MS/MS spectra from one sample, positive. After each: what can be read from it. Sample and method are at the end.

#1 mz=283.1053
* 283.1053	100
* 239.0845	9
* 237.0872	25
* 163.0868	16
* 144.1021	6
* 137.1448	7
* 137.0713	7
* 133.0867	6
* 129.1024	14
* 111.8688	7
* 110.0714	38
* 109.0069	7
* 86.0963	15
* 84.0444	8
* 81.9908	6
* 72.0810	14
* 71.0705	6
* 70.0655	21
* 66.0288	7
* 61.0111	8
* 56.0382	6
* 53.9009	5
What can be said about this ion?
Ion formula C14H16N2NaO3+; adduct and structure open. Another ion of the same compound would help confirm this. RT = 1.8 min

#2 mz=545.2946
* 509.7318	6
* 505.1361	7
* 416.9051	6
* 345.1766	16 [C14H25N4O6+]
* 343.1612	12 [C14H23N4O6+]
* 284.1388	8 [C16H18N3O2+]
* 258.7923	7
* 256.1446	13 [C15H18N3O+]
* 244.1297	41 [C10H18N3O4+]
* 244.0925	6 [C9H14N3O5+]
* 230.1140	12 [C9H16N3O4+]
* 227.1029	11 [C10H15N2O4+]
* 226.1183	14 [C10H16N3O3+]
* 214.1188	18 [C9H16N3O3+]
* 197.0925	7 [C9H13N2O3+]
* 147.0765	22 [C5H11N2O3+]
* 130.0502	8 [C5H8NO3+]
* 129.1024	6 [C6H13N2O+]
* 125.0713	16 [C6H9N2O+]
* 115.0865	10 [C5H11N2O+]
* 102.0551	8 [C4H8NO2+]
* 86.0965	53 [C5H12N+]
* 84.0808	9 [C5H10N+]
* 84.0445	10 [C4H6NO+]
* 74.0601	7 [C3H8NO+]
* 72.0810	54 [C4H10N+]
* 71.0688	8
* 70.0654	100 [C4H8N+]
Identity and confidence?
Ion formula probably C23H41N6O9+. RT = 1.8 min

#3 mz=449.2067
* 418.0091	5
* 407.8249	4
* 316.1327	14 [C13H22N3O4S+]
* 262.3100	4
* 247.1112	27 [C10H19N2O3S+]
* 203.1032	16 [C8H15N2O4+]
* 196.1080	5 [C9H14N3O2+]
* 186.0966	6
* 185.0923	45 [C8H13N2O3+]
* 175.1080	7 [C7H15N2O3+]
* 173.1288	7 [C8H17N2O2+]
* 157.0973	12 [C7H13N2O2+]
* 141.0662	11 [C6H9N2O2+]
* 130.0867	12 [C6H12NO2+]
* 129.1027	11 [C6H13N2O+]
* 118.1202	4
* 116.0708	55 [C5H10NO2+]
* 112.0498	4
* 110.0714	8 [C5H8N3+]
* 104.0529	100 [C4H10NS+]
* 91.8885	8
* 86.0965	11 [C5H12N+]
* 84.0810	4 [C5H10N+]
* 74.0603	7 [C3H8NO+]
* 72.0963	4
* 72.0812	7 [C4H10N+]
* 70.0654	17 [C4H8N+]
* 56.0500	26 [C3H6N+]
Identity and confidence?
Tentatively CSCCC(NC(=O)C(NC(=O)C(N)C(C)O)C(C)O)C(=O)N1CCCC1C(=O)O or a related isomer (C18H32N4O7S, [M+H]+). RT = 1.8 min.
Possible structures for C18H32N4O7S [M+H]+ (probability): CSCCC(NC(=O)C(NC(=O)C(N)C(C)O)C(C)O)C(=O)N1CCCC1C(=O)O (0.54) | other (0.46)

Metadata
Organism or sample type: Lactobacillus reuteri
Instrument: Q Exactive
Preparation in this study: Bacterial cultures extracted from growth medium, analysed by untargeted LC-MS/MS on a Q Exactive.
Strain: G000016825 | Limosilactobacillus reuteri CF48-3A
Dataset: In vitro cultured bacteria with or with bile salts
